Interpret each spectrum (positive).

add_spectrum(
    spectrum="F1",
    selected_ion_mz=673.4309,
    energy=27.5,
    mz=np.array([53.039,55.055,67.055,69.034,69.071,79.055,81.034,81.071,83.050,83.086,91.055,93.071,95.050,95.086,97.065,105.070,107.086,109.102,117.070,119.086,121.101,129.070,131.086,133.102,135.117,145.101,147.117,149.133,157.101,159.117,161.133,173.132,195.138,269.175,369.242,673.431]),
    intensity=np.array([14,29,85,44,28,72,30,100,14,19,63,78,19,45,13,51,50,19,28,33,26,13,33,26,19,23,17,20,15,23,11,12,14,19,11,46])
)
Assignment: Low-mass fragments fit 161.133 C12H17+, 159.117 C12H15+, 157.101 C12H13+, 149.133 C11H17+, 147.117 C11H15+, 145.101 C11H13+, 135.117 C10H15+, 133.102 C10H13+, 131.086 C10H11+, 129.070 C10H9+, 121.101 C9H13+, 119.086 C9H11+, 117.070 C9H9+, 109.102 C8H13+, 107.086 C8H11+, 105.070 C8H9+, 97.065 C6H9O+, 95.086 C7H11+, 95.050 C6H7O+, 93.071 C7H9+, 91.055 C7H7+, 83.086 C6H11+, 83.050 C5H7O+, 81.071 C6H9+, 81.034 C5H5O+, 79.055 C6H7+. No formula scored well. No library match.

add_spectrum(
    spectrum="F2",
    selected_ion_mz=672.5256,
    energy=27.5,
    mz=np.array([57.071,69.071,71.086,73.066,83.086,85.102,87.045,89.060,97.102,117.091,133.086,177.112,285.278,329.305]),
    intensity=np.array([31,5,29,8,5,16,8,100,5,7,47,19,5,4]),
    annotation=["C4H9+","C5H9+","C5H11+","C4H9O+","C6H11+","C6H13+","C4H7O2+","C4H9O2+","C7H13+","C6H13O2+","C6H13O3+","C8H17O4+","",""]
)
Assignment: Tentatively CCCCCCCCCCCCCCOCCOCCOCCOCCOCCOCCOCCOCCOCCOCCO or a related isomer (C34H70O11, [M+NH4]+). Class: Organooxygen compounds.
Candidates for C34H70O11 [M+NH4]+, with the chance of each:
  CCCCCCCCCCCCCCOCCOCCOCCOCCOCCOCCOCCOCCOCCOCCO, p=0.59
  not listed, p=0.41

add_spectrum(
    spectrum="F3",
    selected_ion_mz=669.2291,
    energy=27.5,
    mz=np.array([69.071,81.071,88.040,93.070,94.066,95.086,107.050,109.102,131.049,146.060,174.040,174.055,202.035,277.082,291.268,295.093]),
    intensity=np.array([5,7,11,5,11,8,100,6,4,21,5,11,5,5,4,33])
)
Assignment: Low-mass fragments fit 146.060 C9H8NO+, 109.102 C8H13+, 107.050 C7H7O+, 95.086 C7H11+, 94.066 C6H8N+, 88.040 C3H6NO2+, 81.071 C6H9+. Tentative formulas, best first: C33H37N2O13+ 0.15. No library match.

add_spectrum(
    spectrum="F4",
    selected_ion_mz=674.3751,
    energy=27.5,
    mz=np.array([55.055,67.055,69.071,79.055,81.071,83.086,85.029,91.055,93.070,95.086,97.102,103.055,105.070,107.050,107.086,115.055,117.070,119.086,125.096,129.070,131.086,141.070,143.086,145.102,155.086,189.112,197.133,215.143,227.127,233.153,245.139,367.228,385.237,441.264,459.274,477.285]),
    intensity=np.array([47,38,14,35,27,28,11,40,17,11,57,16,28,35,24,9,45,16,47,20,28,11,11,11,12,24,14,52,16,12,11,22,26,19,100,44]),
    annotation=["C4H7+","C5H7+","C5H9+","C6H7+","C6H9+","C6H11+","C4H5O2+","C7H7+","C7H9+","C7H11+","C7H13+","C8H7+","C8H9+","C7H7O+","C8H11+","C9H7+","C9H9+","C9H11+","C8H13O+","C10H9+","C10H11+","C11H9+","C11H11+","C11H13+","C12H11+","C9H17O4+","C15H17+","C15H19O+","","C15H21O2+","C12H21O5+","C24H31O3+","","","","C27H41O7+"]
)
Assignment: Likely formula C33H52O13 ([M+NH4]+, ion C33H56NO13+).

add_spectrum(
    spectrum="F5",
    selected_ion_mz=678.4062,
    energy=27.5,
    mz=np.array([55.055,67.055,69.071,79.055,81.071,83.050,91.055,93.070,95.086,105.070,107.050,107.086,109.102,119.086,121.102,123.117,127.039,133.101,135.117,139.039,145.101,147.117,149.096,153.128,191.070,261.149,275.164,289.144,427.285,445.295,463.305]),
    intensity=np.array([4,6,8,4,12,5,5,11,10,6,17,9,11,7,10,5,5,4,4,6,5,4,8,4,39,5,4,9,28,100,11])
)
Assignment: Low-mass fragments fit 149.096 C10H13O+, 145.101 C11H13+, 139.039 C7H7O3+, 127.039 C6H7O3+, 121.102 C9H13+, 119.086 C9H11+, 109.102 C8H13+, 107.086 C8H11+, 107.050 C7H7O+, 105.070 C8H9+, 95.086 C7H11+, 93.070 C7H9+, 81.071 C6H9+. No formula scored well. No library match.

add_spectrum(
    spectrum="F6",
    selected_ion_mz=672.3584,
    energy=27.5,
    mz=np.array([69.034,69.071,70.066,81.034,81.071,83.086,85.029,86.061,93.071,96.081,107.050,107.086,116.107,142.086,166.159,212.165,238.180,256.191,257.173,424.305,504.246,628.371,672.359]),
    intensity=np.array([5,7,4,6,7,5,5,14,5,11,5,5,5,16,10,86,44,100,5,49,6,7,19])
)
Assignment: Low-mass fragments fit 166.159 C11H20N+, 142.086 C7H12NO2+, 116.107 C6H14NO+, 96.081 C6H10N+, 86.061 C4H8NO+, 81.071 C6H9+, 81.034 C5H5O+. No formula scored well. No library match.

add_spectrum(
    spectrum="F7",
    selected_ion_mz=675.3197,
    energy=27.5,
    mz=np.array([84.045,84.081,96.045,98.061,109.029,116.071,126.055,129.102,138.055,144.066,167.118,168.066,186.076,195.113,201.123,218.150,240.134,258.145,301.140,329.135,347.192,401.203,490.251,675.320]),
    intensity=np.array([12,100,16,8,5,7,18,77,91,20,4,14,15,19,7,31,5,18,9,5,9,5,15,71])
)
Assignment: Low-mass fragments fit 168.066 C8H10NO3+, 144.066 C6H10NO3+, 138.055 C7H8NO2+, 129.102 C6H13N2O+, 126.055 C6H8NO2+, 116.071 C5H10NO2+, 109.029 C6H5O2+, 98.061 C5H8NO+, 96.045 C5H6NO+, 84.081 C5H10N+, 84.045 C4H6NO+. Tentative formulas, best first: C28H47N6O13+ 0.08. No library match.

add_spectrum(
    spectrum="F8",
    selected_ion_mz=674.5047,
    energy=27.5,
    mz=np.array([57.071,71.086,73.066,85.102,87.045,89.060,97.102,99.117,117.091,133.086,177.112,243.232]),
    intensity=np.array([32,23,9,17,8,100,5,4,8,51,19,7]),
    annotation=["C4H9+","C5H11+","C4H9O+","C6H13+","C4H7O2+","C4H9O2+","C7H13+","C7H15+","C6H13O2+","C6H13O3+","C8H17O4+","C15H31O2+"]
)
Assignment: Tentatively CCCCCCCCCCCOCCOCCOCCOCCOCCOCCOCCOCCOCCOCCOCCO or a related isomer (C33H68O12, [M+NH4]+). Class: Organooxygen compounds.
Candidates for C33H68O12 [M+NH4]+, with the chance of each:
  CCCCCCCCCCCOCCOCCOCCOCCOCCOCCOCCOCCOCCOCCOCCO, p=0.64
  not listed, p=0.36

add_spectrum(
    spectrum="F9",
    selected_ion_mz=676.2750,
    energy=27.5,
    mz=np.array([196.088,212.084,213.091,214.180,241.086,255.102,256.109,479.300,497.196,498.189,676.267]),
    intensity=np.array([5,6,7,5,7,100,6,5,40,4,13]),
    annotation=["","","C14H13O2+","C12H24NO2+","C15H13O3+","C16H15O3+","","","C31H29O6+","",""]
)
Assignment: Tentative composition C37H42NO11+.

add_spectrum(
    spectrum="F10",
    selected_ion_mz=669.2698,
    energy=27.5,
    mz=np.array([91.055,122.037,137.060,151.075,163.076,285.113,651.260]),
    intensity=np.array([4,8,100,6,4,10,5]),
    annotation=["C7H7+","","C8H9O2+","C9H11O2+","C10H11O2+","C17H17O4+","C39H39O9+ (H2O lost)"]
)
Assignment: Tentative composition C39H41O10+.

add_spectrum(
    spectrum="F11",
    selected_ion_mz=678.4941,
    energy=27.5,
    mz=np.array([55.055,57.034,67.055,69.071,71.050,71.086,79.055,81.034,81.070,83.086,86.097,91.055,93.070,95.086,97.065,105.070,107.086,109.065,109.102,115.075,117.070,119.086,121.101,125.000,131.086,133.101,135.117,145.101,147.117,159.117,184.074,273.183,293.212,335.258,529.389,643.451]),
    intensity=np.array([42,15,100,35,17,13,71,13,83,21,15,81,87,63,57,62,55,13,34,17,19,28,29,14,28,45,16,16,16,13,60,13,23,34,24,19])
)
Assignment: Low-mass fragments fit 147.117 C11H15+, 135.117 C10H15+, 133.101 C10H13+, 131.086 C10H11+, 121.101 C9H13+, 119.086 C9H11+, 117.070 C9H9+, 115.075 C6H11O2+, 109.102 C8H13+, 109.065 C7H9O+, 107.086 C8H11+, 105.070 C8H9+, 97.065 C6H9O+, 95.086 C7H11+, 93.070 C7H9+, 91.055 C7H7+, 86.097 C5H12N+, 83.086 C6H11+, 81.070 C6H9+, 79.055 C6H7+, 71.086 C5H11+, 69.071 C5H9+. No formula scored well. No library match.

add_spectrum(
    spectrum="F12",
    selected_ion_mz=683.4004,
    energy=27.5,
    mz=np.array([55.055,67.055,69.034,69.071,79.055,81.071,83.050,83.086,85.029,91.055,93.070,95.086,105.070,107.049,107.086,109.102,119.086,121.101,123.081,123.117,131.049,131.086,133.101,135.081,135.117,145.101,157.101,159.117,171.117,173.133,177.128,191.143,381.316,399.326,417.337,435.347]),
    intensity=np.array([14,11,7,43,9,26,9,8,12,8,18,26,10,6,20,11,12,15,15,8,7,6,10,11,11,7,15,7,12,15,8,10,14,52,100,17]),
    annotation=["C4H7+","C5H7+","C4H5O+","C5H9+","C6H7+","C6H9+","C5H7O+","C6H11+","C4H5O2+","C7H7+","C7H9+","C7H11+","C8H9+","C7H7O+","C8H11+","C8H13+","C9H11+","C9H13+","C8H11O+","C9H15+","C9H7O+","C10H11+","C10H13+","C9H11O+","C10H15+","C11H13+","C12H13+","C12H15+","C13H15+","C13H17+","C12H17O+","C13H19O+","C27H41O+","C27H43O2+","C27H45O3+","C27H47O4+"]
)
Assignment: Likely formula C36H58O12 ([M+H]+, ion C36H59O12+).

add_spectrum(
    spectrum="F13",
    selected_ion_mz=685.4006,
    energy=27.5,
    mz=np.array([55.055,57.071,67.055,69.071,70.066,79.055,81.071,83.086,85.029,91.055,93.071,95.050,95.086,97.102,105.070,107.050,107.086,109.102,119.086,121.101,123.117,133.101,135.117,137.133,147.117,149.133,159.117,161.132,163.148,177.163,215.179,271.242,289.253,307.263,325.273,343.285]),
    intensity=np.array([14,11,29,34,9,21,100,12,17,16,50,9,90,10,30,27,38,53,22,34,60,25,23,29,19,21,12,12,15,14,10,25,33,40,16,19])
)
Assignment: Tentative formulas, best first: C32H61O15+ 0.72. Top candidate: [M+H]+ of C32H60O15. Under C32H61O15+: assigned ions: 343.285 C20H39O4+, 289.253 C20H33O+, 271.242 C20H31+, 215.179 C16H23+, 163.148 C12H19+, 161.132 C12H17+, 159.117 C12H15+, 149.133 C11H17+, 147.117 C11H15+, 137.133 C10H17+, 135.117 C10H15+, 133.101 C10H13+, 123.117 C9H15+, 121.101 C9H13+, 119.086 C9H11+, 109.102 C8H13+, 107.086 C8H11+, 107.050 C7H7O+, 105.070 C8H9+, 97.102 C7H13+, 95.086 C7H11+, 95.050 C6H7O+, 93.071 C7H9+, 91.055 C7H7+, 85.029 C4H5O2+, 83.086 C6H11+, 81.071 C6H9+, 79.055 C6H7+, 69.071 C5H9+, 67.055 C5H7+, 57.071 C4H9+, 55.055 C4H7+. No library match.

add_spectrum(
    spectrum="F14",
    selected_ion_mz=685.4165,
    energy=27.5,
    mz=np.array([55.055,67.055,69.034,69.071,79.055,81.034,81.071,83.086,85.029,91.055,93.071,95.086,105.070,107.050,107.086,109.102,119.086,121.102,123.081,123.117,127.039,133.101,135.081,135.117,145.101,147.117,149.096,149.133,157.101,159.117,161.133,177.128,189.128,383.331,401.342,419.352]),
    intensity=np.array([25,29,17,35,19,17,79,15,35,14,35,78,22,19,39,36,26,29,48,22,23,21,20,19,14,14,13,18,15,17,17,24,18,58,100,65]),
    annotation=["C4H7+","C5H7+","C4H5O+","C5H9+","C6H7+","C5H5O+","C6H9+","C6H11+","C4H5O2+","C7H7+","C7H9+","C7H11+","C8H9+","C7H7O+","C8H11+","C8H13+","C9H11+","C9H13+","C8H11O+","C9H15+","C6H7O3+","C10H13+","C9H11O+","C10H15+","C11H13+","C11H15+","C10H13O+","C11H17+","C12H13+","C12H15+","C12H17+","C12H17O+","C13H17O+","C27H43O+","C27H45O2+","C27H47O3+"]
)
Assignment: Likely formula C36H60O12 ([M+H]+, ion C36H61O12+).

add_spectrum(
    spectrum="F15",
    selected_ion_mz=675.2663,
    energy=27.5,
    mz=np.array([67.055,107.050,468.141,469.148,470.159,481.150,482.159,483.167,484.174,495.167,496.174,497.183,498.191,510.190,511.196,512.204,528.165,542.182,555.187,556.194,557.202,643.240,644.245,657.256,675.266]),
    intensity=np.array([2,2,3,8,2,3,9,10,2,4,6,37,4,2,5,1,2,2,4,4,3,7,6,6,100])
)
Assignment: Neutral losses: H2O to 657.256. Tentative formulas, best first: C35H39N4O10+ 0.31. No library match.

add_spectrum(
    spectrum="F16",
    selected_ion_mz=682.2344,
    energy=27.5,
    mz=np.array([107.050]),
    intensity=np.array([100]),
    annotation=["C7H7O+"]
)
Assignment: Likely formula C31H36O16 ([M+NH4]+, ion C31H40NO16+).

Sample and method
Study organism: Bletilla striata
Instrument: Q Exactive
Dataset: Reference metabolome of Bletilla striata, several tissues, redundant spectra removed
